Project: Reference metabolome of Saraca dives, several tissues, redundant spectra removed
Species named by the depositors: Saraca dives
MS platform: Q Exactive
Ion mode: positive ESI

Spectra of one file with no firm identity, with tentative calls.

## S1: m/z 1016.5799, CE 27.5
strong (>30%): 291.1955 [C18H27O3+] 91.0549 [C7H7+] 79.0550 [C6H7+] 93.0705 [C7H9+] 81.0706 [C6H9+] 105.0703 [C8H9+] 119.0859 [C9H11+] 365.2324 [C21H33O5+]
medium (5-30%): 107.0860 [C8H11+] 623.4305 [C39H59O6+] 559.3638 [C33H51O7+] 95.0861 [C7H11+] 133.1015 [C10H13+] 117.0702 [C9H9+] 131.0858 [C10H11+] 223.1328 [C13H19O3+] 333.2425 [C21H33O3+] 145.1013 [C11H13+]
Tentative composition C51H86NO19+. (p = 0.56)

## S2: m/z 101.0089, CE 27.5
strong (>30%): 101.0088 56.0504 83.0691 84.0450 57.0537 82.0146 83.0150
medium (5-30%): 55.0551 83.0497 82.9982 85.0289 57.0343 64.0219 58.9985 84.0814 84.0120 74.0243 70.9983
Neutral losses: H2O to 82.9982, C2H2O to 58.9985.

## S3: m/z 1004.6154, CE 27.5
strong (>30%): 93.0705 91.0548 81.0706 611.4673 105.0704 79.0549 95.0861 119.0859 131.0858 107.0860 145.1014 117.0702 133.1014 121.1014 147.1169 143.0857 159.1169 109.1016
Small ions: 159.1169 C12H15+, 147.1169 C11H15+, 145.1014 C11H13+, 143.0857 C11H11+, 133.1014 C10H13+, 131.0858 C10H11+, 121.1014 C9H13+, 119.0859 C9H11+, 117.0702 C9H9+, 109.1016 C8H13+, 107.0860 C8H11+, 105.0704 C8H9+, 95.0861 C7H11+, 93.0705 C7H9+, 91.0548 C7H7+.

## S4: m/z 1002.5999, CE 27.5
strong (>30%): 91.0549 [C7H7+] 81.0706 [C6H9+] 79.0550 [C6H7+] 105.0704 [C8H9+] 93.0705 [C7H9+] 609.4526 [C39H61O5+] 95.0861 [C7H11+] 119.0859 [C9H11+] 107.0860 [C8H11+] 133.1013 [C10H13+] 145.1014 [C11H13+] 131.0858 [C10H11+] 117.0702 [C9H9+] 147.1169 [C11H15+] 143.0859 [C11H11+] 159.1172 [C12H15+] 121.1014 [C9H13+] 129.0702 [C10H9+]
Tentative composition C51H88NO18+. (p = 0.63)
